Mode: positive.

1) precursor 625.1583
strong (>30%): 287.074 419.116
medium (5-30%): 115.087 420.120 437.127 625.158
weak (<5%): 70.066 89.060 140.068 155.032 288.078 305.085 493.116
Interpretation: C22H34NaO19+; most likely C22H34O19 as [M+Na]+. No structure assigned. Class: Organooxygen compounds. Retention time: 520 s.
Annotated peaks: 287.074 C10H16NaO8+; 419.116 C15H24NaO12+; 437.127 C15H26NaO13+; 625.158 C22H34NaO19+ (precursor)
Structure candidates for C22H34O19 [M+Na]+, most likely first: Ribocitrin, O=C(O)CCC(CC(=O)O)(OC1OC(CO)C(OC2OC(CO)C(O)C2OC2OC(CO)C(O)C2O)C1O)C(=O)O (0.46); O=C(O)CCC(CC(=O)O)(OC1OC(CO)C(OC2OC(CO)C(O)C2O)C1OC1OC(CO)C(O)C1O)C(=O)O (0.18); something else (0.36)

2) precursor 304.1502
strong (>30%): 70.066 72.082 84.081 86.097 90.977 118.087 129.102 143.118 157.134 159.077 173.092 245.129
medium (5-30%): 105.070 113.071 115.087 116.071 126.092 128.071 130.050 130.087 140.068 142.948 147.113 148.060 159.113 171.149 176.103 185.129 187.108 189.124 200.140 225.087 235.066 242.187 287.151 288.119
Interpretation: Tentative composition C12H22N3O6+. The call may need more than this one scan. Retention time: 521 s.
Annotated peaks: 70.066 C4H8N+; 72.082 C4H10N+; 84.081 C5H10N+; 86.097 C5H12N+; 105.070 C8H9+; 113.071 C5H9N2O+; 115.087 C5H11N2O+; 116.071 C5H10NO2+; 118.087 C5H12NO2+; 126.092 C7H12NO+; 128.071 C6H10NO2+; 129.102 C6H13N2O+; 130.050 C5H8NO3+; 130.087 C6H12NO2+; 143.118 C7H15N2O+; 147.113 C6H15N2O2+; 148.060 C5H10NO4+; 157.134 C8H17N2O+; 159.077 C6H11N2O3+; 159.113 C7H15N2O2+; 171.149 C9H19N2O+; 173.092 C7H13N2O3+; 176.103 C6H14N3O3+; 185.129 C9H17N2O2+; 187.108 C8H15N2O3+; 189.124 C8H17N2O3+; 200.140 C9H18N3O2+; 225.087 C10H13N2O4+; 288.119 C11H18N3O6+

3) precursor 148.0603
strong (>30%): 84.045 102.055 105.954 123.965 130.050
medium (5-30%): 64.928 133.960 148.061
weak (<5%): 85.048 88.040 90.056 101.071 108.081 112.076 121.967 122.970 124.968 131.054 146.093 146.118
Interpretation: Best structure, with high confidence: glutamic acid, NC(CCC(=O)O)C(=O)O (C5H9NO4, [M+H]+). Class: Carboxylic acids and derivatives. Retention time: 521 s.
Annotated peaks: 84.045 C4H6NO+; 102.055 C4H8NO2+; 130.050 C5H8NO3+; 148.061 C5H10NO4+ (precursor)
Structure candidates for C5H9NO4 [M+H]+, most likely first: glutamic acid, NC(CCC(=O)O)C(=O)O (0.94); something else (0.06)

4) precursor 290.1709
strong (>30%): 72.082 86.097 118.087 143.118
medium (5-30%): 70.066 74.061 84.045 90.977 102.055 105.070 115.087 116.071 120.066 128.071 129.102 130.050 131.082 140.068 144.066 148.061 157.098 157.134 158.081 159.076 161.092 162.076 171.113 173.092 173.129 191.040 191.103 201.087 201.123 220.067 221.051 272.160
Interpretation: Tentative composition C12H24N3O5+. Retention time: 524 s.
Annotated peaks: 70.066 C4H8N+; 72.082 C4H10N+; 74.061 C3H8NO+; 84.045 C4H6NO+; 86.097 C5H12N+; 102.055 C4H8NO2+; 105.070 C8H9+; 115.087 C5H11N2O+; 116.071 C5H10NO2+; 118.087 C5H12NO2+; 120.066 C4H10NO3+; 128.071 C6H10NO2+; 129.102 C6H13N2O+; 130.050 C5H8NO3+; 131.082 C5H11N2O2+; 143.118 C7H15N2O+; 144.066 C6H10NO3+; 148.061 C5H10NO4+; 157.098 C7H13N2O2+; 157.134 C8H17N2O+; 158.081 C7H12NO3+; 159.076 C6H11N2O3+; 161.092 C6H13N2O3+; 162.076 C6H12NO4+; 171.113 C8H15N2O2+; 173.092 C7H13N2O3+; 173.129 C8H17N2O2+; 191.103 C7H15N2O4+; 201.087 C8H13N2O4+; 201.123 C9H17N2O3+
Structure candidates for C12H23N3O5 [M+H]+, most likely first: Gly-Ile-Thr, CCC(C)C(NC(=O)CN)C(=O)NC(C(=O)O)C(C)O (0.14); Leu-Gly-Thr, CC(C)CC(N)C(=O)NCC(=O)NC(C(=O)O)C(C)O (0.08); Ala-Val-Thr, CC(N)C(=O)NC(C(=O)NC(C(=O)O)C(C)O)C(C)C (0.06); Val-Ala-Thr, CC(NC(=O)C(N)C(C)C)C(=O)NC(C(=O)O)C(C)O (0.06); Thr-Ala-Val, CC(NC(=O)C(N)C(C)O)C(=O)NC(C(=O)O)C(C)C (0.06); something else (0.60)

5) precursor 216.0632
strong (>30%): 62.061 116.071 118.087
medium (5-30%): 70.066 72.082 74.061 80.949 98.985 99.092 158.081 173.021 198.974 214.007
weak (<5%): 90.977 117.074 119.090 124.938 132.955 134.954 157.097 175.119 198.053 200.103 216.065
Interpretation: Tentatively glycerol-3-phosphoethanolamine, NCCOP(=O)(O)OCC(O)CO or a related isomer (C5H14NO6P, [M+H]+). Retention time: 525 s.
Annotated peaks: 62.061 C2H8NO+; 70.066 C4H8N+; 72.082 C4H10N+; 74.061 C3H8NO+; 98.985 H4O4P+; 116.071 C5H10NO2+; 118.087 C5H12NO2+; 173.021 C3H10O6P+; 216.065 C5H15NO6P+ (precursor)
Structure candidates for C5H14NO6P [M+H]+, most likely first: glycerol-3-phosphoethanolamine, NCCOP(=O)(O)OCC(O)CO (0.33); something else (0.67)

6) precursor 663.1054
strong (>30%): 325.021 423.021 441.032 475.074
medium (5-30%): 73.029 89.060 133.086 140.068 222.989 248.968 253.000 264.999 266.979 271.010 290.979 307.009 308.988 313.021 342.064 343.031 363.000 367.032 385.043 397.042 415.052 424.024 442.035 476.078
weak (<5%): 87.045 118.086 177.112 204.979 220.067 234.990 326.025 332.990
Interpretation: By mass alone: 133.086 C6H13O3+, 89.060 C4H9O2+. Retention time: 525 s.

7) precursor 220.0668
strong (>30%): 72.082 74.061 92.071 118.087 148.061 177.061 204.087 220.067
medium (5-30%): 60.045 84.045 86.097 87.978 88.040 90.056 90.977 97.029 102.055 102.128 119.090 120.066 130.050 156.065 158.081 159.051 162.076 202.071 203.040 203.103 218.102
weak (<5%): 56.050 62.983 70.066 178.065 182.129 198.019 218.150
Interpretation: Precursor loses NH3 to 203.040, HNCO to 177.061. Retention time: 526 s.

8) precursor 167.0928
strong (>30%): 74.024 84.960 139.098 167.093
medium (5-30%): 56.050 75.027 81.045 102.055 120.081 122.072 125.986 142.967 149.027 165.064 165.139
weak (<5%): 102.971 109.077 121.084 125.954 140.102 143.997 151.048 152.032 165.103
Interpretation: Tentative composition C7H11N4O+. The call may need more than this one scan. Retention time: 527 s.

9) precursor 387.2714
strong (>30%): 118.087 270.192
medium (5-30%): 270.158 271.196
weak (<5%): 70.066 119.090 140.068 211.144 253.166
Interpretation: Tentative composition C17H35N6O4+. Retention time: 528 s.
Annotated peaks: 118.087 C5H12NO2+; 211.144 C11H19N2O2+; 270.192 C12H24N5O2+

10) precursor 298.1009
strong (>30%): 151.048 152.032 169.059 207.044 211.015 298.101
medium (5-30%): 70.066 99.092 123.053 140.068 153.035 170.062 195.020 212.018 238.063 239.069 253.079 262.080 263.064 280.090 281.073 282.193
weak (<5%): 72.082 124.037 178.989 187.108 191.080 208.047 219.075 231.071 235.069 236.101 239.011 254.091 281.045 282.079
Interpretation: [M+Na]+ of C10H17N3O6, probably gamma-Glutamylglutamine, NC(=O)CCC(NC(=O)CCC(N)C(=O)O)C(=O)O. Class: Carboxylic acids and derivatives. Retention time: 529 s.
Annotated peaks: 70.066 C4H8N+; 99.092 C5H11N2+; 123.053 C4H8N2NaO+; 140.068 C5H11NNaO2+; 151.048 C5H8N2NaO2+; 152.032 C5H7NNaO3+; 169.059 C5H10N2NaO3+; 235.069 C9H12N2NaO4+; 253.079 C9H14N2NaO5+; 280.090 C10H15N3NaO5+; 298.101 C10H17N3NaO6+ (precursor)
Structure candidates for C10H17N3O6 [M+Na]+, most likely first: gamma-Glutamylglutamine, NC(=O)CCC(NC(=O)CCC(N)C(=O)O)C(=O)O (0.80); something else (0.20)

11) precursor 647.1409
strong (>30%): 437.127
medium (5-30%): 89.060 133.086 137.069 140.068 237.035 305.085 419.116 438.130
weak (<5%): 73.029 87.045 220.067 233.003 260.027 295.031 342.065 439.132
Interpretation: By mass alone: 133.086 C6H13O3+, 89.060 C4H9O2+. Retention time: 529 s.

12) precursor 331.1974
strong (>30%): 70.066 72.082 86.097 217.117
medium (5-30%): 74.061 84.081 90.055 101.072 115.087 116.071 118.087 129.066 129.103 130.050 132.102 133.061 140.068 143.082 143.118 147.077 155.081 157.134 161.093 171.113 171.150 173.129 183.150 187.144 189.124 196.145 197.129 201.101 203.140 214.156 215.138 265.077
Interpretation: Tentative composition C14H27N4O5+. The call may need more than this one scan. Retention time: 529 s.
Annotated peaks: 70.066 C4H8N+; 72.082 C4H10N+; 74.061 C3H8NO+; 84.081 C5H10N+; 86.097 C5H12N+; 90.055 C3H8NO2+; 101.072 C4H9N2O+; 115.087 C5H11N2O+; 116.071 C5H10NO2+; 118.087 C5H12NO2+; 129.066 C5H9N2O2+; 129.103 C6H13N2O+; 130.050 C5H8NO3+; 132.102 C6H14NO2+; 133.061 C4H9N2O3+; 143.082 C6H11N2O2+; 143.118 C7H15N2O+; 147.077 C5H11N2O3+; 155.081 C7H11N2O2+; 157.134 C8H17N2O+; 161.093 C6H13N2O3+; 171.113 C8H15N2O2+; 171.150 C9H19N2O+; 173.129 C8H17N2O2+; 183.150 C10H19N2O+; 187.144 C9H19N2O2+; 189.124 C8H17N2O3+; 196.145 C10H18N3O+; 197.129 C10H17N2O2+; 203.140 C9H19N2O3+; 214.156 C10H20N3O2+

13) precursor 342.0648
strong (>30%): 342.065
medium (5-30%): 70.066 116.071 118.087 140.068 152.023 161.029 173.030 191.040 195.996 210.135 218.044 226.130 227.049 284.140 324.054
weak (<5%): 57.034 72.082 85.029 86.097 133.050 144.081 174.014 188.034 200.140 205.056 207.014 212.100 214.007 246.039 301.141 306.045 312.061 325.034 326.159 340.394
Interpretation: Precursor loses H2O to 324.054, 2 H2O to 306.045. By mass alone: 144.081 C10H10N+, 133.050 C5H9O4+, 118.087 C5H12NO2+, 116.071 C5H10NO2+, 86.097 C5H12N+, 85.029 C4H5O2+. Retention time: 532 s.

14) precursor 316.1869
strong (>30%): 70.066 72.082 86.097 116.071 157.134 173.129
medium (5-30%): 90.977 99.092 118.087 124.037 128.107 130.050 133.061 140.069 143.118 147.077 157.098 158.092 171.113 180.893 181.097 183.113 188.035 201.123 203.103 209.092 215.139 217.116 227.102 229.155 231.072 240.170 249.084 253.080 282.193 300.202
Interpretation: Tentatively Ser-Leu-Pro, CC(C)CC(NC(=O)C(N)CO)C(=O)N1CCCC1C(=O)O or a related isomer (C14H25N3O5, [M+H]+). Retention time: 532 s.
Annotated peaks: 70.066 C4H8N+; 72.082 C4H10N+; 86.097 C5H12N+; 99.092 C5H11N2+; 116.071 C5H10NO2+; 118.087 C5H12NO2+; 128.107 C7H14NO+; 130.050 C5H8NO3+; 133.061 C4H9N2O3+; 143.118 C7H15N2O+; 147.077 C5H11N2O3+; 157.098 C7H13N2O2+; 157.134 C8H17N2O+; 158.092 C6H12N3O2+; 171.113 C8H15N2O2+; 173.129 C8H17N2O2+; 183.113 C9H15N2O2+; 203.103 C8H15N2O4+; 215.139 C10H19N2O3+; 229.155 C11H21N2O3+
Structure candidates for C14H25N3O5 [M+H]+, most likely first: Leu-Ser-Pro, CC(C)CC(N)C(=O)NC(CO)C(=O)N1CCCC1C(=O)O (0.07); Ser-Leu-Pro, CC(C)CC(NC(=O)C(N)CO)C(=O)N1CCCC1C(=O)O (0.06); something else (0.87)

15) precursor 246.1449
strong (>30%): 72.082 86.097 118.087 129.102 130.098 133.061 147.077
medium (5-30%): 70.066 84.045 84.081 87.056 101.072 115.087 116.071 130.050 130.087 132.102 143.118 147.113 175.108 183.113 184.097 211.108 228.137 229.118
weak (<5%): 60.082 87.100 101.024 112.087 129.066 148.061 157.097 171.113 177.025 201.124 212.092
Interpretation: C10H20N3O4+; most likely C10H19N3O4 as [M+H]+. No structure assigned. Class: Carboxylic acids and derivatives. A better scan would help confirm this. Retention time: 533 s.
Annotated peaks: 60.082 C3H10N+; 70.066 C4H8N+; 72.082 C4H10N+; 84.045 C4H6NO+; 84.081 C5H10N+; 86.097 C5H12N+; 87.056 C3H7N2O+; 101.024 C4H5O3+; 101.072 C4H9N2O+; 115.087 C5H11N2O+; 116.071 C5H10NO2+; 118.087 C5H12NO2+; 129.066 C5H9N2O2+; 129.102 C6H13N2O+; 130.050 C5H8NO3+; 130.087 C6H12NO2+; 130.098 C5H12N3O+; 133.061 C4H9N2O3+; 143.118 C7H15N2O+; 147.077 C5H11N2O3+; 147.113 C6H15N2O2+; 157.097 C7H13N2O2+; 175.108 C7H15N2O3+; 183.113 C9H15N2O2+; 184.097 C9H14NO3+; 201.124 C9H17N2O3+; 211.108 C10H15N2O3+; 229.118 C10H17N2O4+

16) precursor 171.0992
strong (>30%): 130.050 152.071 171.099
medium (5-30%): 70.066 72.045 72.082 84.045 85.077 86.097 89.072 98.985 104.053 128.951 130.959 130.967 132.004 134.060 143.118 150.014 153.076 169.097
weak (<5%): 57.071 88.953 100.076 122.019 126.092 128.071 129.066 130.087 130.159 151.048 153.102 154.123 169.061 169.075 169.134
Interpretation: Unassigned. Retention time: 533 s.

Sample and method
Sample origin: Streptomyces nojiriensis
Mass spectrometer: Q Exactive HF
Study design: Culture extracts of Streptomyces nojiriensis JCM 3382 were profiled by LC-MS/MS and GNPS molecular networking to detect secondary metabolites such as nojirimycin, tambromycins, setomimycin and linearmycins. The three runs are replicate extracts of one strain with no comparison groups.
Genome: CP071139
Genotype: wild type
Strain: JCM 3382
Material: culture extract
Project: LC-MS/MS analaysis of Streptomyces nojiriensis JCM 3382 for secondary metabolite screening
